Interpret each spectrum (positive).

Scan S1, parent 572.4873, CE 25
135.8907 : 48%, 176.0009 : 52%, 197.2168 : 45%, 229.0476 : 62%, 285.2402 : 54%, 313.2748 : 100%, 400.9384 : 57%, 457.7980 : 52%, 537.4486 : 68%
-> Tentative composition C33H66NO6+. RT = 23.3 min

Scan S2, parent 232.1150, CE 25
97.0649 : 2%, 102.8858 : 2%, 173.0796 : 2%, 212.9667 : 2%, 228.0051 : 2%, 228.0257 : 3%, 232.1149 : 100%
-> Tentative composition C8H19NNaO5+. This ion alone may not settle the call. RT = 23.3 min

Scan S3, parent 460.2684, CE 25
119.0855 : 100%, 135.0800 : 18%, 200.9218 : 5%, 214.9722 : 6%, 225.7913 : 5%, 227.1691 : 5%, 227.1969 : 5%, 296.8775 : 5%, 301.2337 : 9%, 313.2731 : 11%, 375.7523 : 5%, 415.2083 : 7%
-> Tentative composition C26H38NO6+. A better scan would help confirm this. RT = 23.4 min.
Peak formulas, by exact mass: 119.0855: C9H11+; 135.0800: C9H11O+

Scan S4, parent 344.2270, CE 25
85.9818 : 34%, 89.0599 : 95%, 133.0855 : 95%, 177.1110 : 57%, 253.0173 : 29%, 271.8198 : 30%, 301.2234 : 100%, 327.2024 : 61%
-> Ion formula C14H34NO8+; adduct and structure open. RT = 23.4 min.
Peak formulas, by exact mass: 89.0599: C4H9O2+; 133.0855: C6H13O3+; 327.2024: C14H31O8+ (NH3 lost)

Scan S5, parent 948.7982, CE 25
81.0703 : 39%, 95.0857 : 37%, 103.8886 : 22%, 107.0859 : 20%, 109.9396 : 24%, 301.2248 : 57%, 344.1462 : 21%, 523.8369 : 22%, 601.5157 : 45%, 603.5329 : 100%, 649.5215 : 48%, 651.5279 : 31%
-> Ion formula C61H106NO6+; adduct and structure open. RT = 23.4 min

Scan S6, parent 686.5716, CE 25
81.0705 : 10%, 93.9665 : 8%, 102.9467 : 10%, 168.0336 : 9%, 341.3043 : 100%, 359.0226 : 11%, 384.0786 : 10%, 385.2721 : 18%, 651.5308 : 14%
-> C43H76NO5+; most likely C43H72O5 as [M+NH4]+. No structure assigned. RT = 23.4 min.
Peak formulas, by exact mass: 81.0705: C6H9+; 341.3043: C21H41O3+

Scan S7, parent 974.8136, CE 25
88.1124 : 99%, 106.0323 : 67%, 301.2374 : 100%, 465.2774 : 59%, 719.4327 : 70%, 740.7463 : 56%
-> Tentative composition C63H108NO6+. RT = 23.5 min

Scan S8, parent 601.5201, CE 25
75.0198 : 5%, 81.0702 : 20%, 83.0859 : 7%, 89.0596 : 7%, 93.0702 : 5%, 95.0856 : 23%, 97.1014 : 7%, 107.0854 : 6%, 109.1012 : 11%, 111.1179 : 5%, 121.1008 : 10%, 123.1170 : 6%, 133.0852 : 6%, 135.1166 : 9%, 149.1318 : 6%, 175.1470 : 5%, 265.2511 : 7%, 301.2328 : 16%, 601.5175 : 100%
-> C39H69O4+; most likely C39H70O5 as [M+H-H2O]+. No structure assigned. RT = 23.5 min.
Peak formulas, by exact mass: 81.0702: C6H9+; 83.0859: C6H11+; 93.0702: C7H9+; 95.0856: C7H11+; 97.1014: C7H13+; 107.0854: C8H11+; 109.1012: C8H13+; 111.1179: C8H15+; 121.1008: C9H13+; 123.1170: C9H15+; 135.1166: C10H15+; 601.5175: precursor

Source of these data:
Acquired on: Thermo Q Exactive Plus Orbitrap
Study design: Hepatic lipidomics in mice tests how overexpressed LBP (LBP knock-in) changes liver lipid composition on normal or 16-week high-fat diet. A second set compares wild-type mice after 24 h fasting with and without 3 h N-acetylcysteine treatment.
Method: positive mode, reversed phase C18
Run type: pooled QC
This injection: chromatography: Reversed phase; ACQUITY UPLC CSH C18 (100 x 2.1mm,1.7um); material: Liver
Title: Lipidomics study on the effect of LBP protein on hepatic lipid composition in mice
